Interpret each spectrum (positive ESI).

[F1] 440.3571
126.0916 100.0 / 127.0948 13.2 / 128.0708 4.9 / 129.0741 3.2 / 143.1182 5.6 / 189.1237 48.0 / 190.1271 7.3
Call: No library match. No confident formula. By mass alone: 143.1182 C7H15N2O+, 126.0916 C7H12NO+. Retention 7.6 min.

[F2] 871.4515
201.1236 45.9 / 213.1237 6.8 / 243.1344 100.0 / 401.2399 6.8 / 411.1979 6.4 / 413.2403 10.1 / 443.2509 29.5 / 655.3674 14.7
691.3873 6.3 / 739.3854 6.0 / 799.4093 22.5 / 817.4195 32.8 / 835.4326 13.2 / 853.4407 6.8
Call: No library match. No confident formula. Mass differences fit 2 H2O to 835.4326, 3 H2O to 817.4195. Retention 2.1 min.

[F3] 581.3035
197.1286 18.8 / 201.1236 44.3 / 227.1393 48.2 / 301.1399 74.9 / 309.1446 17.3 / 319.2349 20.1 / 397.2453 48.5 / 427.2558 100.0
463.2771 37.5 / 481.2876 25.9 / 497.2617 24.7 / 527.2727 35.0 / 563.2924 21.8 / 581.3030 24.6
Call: Likely formula C24H44N4O12 ([M+H]+, ion C24H45N4O12+). (p = 0.87). Retention 1.6 min.
Ranked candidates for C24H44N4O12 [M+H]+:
O=C(O)CCC(=O)N(O)CCCCCNC(=O)CCC(=O)N(O)CCCCCNCC1(O)OC(CO)C(O)C1O (in silico) (0.16)
something else (0.84)
Peak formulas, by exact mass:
197.1286 = C10H17N2O2+
201.1236 = C9H17N2O3+
227.1393 = C11H19N2O3+
301.1399 = C13H21N2O6+
309.1446 = C15H21N2O5+
319.2349 = C14H31N4O4+
463.2771 = C20H39N4O8+ loss of C4H6O4
481.2876 = C20H41N4O9+ loss of C4H4O3
527.2727 = C24H39N4O9+ loss of 3 H2O
563.2924 = C24H43N4O11+ loss of H2O
581.3030 = precursor

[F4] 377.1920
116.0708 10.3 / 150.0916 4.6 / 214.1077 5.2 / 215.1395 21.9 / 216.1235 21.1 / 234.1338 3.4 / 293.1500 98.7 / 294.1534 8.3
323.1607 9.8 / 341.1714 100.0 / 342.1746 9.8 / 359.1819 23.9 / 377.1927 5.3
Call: Likely formula C16H28N2O8 ([M+H]+, ion C16H29N2O8+). (p = 0.87). Retention 0.6 min.
Ranked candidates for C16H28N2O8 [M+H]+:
CC(C)C(NCC(=O)C(O)C(O)C(O)CO)C(=O)N1CCCC1C(=O)O (in silico) (0.12)
something else (0.88)
Peak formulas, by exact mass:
116.0708 = C5H10NO2+
150.0916 = C9H12NO+
214.1077 = C10H16NO4+ loss of C6H13NO4
215.1395 = C10H19N2O3+ loss of C6H10O5
216.1235 = C10H18NO4+ loss of C6H11NO4
293.1500 = C15H21N2O4+ loss of CH8O4
323.1607 = C16H23N2O5+ loss of 3 H2O
341.1714 = C16H25N2O6+ loss of 2 H2O
359.1819 = C16H27N2O7+ loss of H2O
377.1927 = precursor

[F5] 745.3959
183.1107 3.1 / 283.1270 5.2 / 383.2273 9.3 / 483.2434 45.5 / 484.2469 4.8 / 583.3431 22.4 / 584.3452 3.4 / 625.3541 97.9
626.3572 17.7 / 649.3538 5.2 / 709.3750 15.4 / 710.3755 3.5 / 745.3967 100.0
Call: Tentatively CC(=O)N(O)CCCCCNC(=O)CCC(=O)N(O)CCCCCNC(=O)CCC(=O)N(O)CCCCCNCC1(O)OC(CO)C(O)C1O or a related isomer (C31H58N6O13, [M+Na]+). Likely class: Organooxygen compounds. Another ion of the same compound would help confirm this. (p = 0.50). Retention 2.2 min.
Peak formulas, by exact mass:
583.3431 = C25H48N6NaO8+ loss of C6H10O5
745.3967 = precursor

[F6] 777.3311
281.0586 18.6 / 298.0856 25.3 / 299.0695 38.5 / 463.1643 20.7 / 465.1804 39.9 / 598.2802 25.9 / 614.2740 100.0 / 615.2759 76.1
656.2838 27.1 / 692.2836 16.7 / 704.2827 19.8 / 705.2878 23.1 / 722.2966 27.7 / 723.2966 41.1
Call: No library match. No confident formula. Mass differences fit 3 H2O to 723.2966, C6H10O5 to 615.2759. Retention 2.2 min.

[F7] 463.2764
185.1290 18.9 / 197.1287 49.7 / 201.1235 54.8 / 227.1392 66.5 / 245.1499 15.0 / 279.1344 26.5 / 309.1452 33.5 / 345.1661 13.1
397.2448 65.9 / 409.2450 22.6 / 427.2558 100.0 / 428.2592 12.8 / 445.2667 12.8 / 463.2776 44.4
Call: Ion formula probably C20H39N4O8+. Another ion of the same compound would help confirm this. (p = 0.53). Retention 2.2 min.
Peak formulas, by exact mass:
185.1290 = C9H17N2O2+
197.1287 = C10H17N2O2+
201.1235 = C9H17N2O3+
227.1392 = C11H19N2O3+
245.1499 = C11H21N2O4+
345.1661 = C15H25N2O7+ loss of C5H14N2O
397.2448 = C19H33N4O5+ loss of CH6O3
409.2450 = C20H33N4O5+ loss of 3 H2O
427.2558 = C20H35N4O6+ loss of 2 H2O
445.2667 = C20H37N4O7+ loss of H2O
463.2776 = precursor

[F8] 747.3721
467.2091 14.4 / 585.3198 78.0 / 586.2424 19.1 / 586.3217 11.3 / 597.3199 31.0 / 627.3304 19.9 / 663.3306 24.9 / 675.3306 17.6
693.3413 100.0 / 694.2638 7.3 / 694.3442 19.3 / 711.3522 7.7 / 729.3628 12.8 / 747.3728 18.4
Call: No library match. No confident formula. Mass differences fit H2O to 729.3628, 3 H2O to 693.3413, C6H10O5 to 585.3198. Retention 0.6 min.

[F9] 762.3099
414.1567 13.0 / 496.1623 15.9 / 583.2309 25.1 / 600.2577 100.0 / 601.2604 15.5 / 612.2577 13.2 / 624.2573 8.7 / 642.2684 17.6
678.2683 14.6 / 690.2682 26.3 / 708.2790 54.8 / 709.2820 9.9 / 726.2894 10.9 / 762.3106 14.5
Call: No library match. No confident formula. Mass differences fit 2 H2O to 726.2894, 3 H2O to 708.2790, C6H10O5 to 600.2577. Retention 1.0 min.

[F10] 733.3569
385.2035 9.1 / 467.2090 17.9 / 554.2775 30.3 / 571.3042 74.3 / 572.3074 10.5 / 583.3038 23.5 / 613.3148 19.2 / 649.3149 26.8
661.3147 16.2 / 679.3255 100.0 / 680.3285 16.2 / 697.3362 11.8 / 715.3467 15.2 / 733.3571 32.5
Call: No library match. Formula candidates: C41H48F3N4O5+, score 0.89; C37H53N2O13+, score 0.08. If right, neutral C41H47F3N4O5, [M+H]+. Assuming C41H48F3N4O5+: fragments: 715.3467 C41H46F3N4O4+, 697.3362 C41H44F3N4O3+, 679.3255 C41H42F3N4O2+, 554.2775 C35H35F3N3+. Mass differences fit H2O to 715.3467, 2 H2O to 697.3362, 3 H2O to 679.3255, C6H10O5 to 571.3042. Retention 0.6 min.

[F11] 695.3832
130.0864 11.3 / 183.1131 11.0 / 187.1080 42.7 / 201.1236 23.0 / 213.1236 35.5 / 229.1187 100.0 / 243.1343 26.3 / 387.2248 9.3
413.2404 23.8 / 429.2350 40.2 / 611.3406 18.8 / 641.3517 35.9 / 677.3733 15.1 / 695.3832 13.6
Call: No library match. No confident formula. Mass differences fit H2O to 677.3733, 3 H2O to 641.3517. By mass alone: 130.0864 C6H12NO2+. Retention 2.0 min.

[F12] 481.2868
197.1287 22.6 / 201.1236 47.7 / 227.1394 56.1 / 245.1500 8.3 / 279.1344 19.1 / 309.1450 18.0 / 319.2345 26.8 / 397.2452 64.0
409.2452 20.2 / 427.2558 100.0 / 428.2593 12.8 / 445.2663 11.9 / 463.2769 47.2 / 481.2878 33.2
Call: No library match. Formula candidates: C20H41N4O9+, score 0.40. Mass differences fit H2O to 463.2769, 2 H2O to 445.2663, 3 H2O to 427.2558, C6H10O5 to 319.2345. Retention 2.2 min.

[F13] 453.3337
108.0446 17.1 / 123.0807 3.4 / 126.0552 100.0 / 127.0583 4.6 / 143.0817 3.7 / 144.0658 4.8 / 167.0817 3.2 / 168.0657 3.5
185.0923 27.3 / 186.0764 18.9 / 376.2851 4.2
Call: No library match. Formula candidates: C25H45N2O5+, score 0.28. By mass alone: 126.0552 C6H8NO2+, 108.0446 C6H6NO+. Retention 7.4 min.

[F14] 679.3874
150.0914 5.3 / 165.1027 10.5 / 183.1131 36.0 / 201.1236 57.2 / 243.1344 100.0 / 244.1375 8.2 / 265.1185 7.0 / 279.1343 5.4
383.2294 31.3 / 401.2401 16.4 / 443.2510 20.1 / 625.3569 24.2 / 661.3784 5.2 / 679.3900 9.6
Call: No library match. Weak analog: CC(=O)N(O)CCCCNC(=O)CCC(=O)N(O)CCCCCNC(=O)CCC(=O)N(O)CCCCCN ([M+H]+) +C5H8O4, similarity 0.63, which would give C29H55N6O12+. No confident formula. Mass differences fit 3 H2O to 625.3569. By mass alone: 165.1027 C9H13N2O+, 150.0914 C9H12NO+. Retention 2.2 min.

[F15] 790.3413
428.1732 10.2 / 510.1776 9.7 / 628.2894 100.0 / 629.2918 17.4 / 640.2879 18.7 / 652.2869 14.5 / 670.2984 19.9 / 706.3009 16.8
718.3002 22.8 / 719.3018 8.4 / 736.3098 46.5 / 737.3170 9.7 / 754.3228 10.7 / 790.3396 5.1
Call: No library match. No confident formula. Mass differences fit 2 H2O to 754.3228, 3 H2O to 736.3098, C6H10O5 to 628.2894. Retention 1.6 min.

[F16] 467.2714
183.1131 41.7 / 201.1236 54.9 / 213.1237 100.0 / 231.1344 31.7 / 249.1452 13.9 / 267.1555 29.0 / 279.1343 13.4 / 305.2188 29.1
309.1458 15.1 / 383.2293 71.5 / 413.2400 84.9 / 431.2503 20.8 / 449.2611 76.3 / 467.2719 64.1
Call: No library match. No confident formula. Mass differences fit H2O to 449.2611, 2 H2O to 431.2503, 3 H2O to 413.2400, C6H10O5 to 305.2188. Retention 2.1 min.

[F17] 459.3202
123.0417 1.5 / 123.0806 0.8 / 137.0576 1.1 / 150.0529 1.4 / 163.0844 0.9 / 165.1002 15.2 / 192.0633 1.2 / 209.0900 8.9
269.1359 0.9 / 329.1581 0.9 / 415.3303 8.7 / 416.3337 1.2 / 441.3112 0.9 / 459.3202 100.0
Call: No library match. No confident formula. Mass differences fit CO2 to 415.3303. By mass alone: 123.0806 C8H11O+. Retention 7.6 min.

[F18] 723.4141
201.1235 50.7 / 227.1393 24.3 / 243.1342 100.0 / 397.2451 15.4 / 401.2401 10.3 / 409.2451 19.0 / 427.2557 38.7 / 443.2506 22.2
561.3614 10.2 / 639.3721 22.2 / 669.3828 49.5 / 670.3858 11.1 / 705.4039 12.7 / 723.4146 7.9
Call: Tentatively CC(=O)N(O)CCCCCNC(=O)CCC(=O)N(O)CCCCCNC(=O)CCC(=O)N(O)CCCCCNCC1(O)OC(CO)C(O)C1O or a related isomer (C31H58N6O13, [M+H]+). Likely class: Organooxygen compounds. (p = 0.52). Retention 2.3 min.
Ranked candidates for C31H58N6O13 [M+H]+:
CC(=O)N(O)CCCCCNC(=O)CCC(=O)N(O)CCCCCNC(=O)CCC(=O)N(O)CCCCCNCC1(O)OC(CO)C(O)C1O (0.39)
something else (0.61)
Peak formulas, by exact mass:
201.1235 = C9H17N2O3+
227.1393 = C11H19N2O3+
561.3614 = C25H49N6O8+ loss of C6H10O5
669.3828 = C31H53N6O10+ loss of 3 H2O
705.4039 = C31H57N6O12+ loss of H2O
723.4146 = precursor

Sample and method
Organism or sample type: Streptomyces sp.
Mass spectrometer: Q Exactive
Time: 14 days
Extract: methanol
Method: C18 reversed phase, positive mode DDA, Q Exactive
Material: culture extract
Medium: ISP-2 agar
Study: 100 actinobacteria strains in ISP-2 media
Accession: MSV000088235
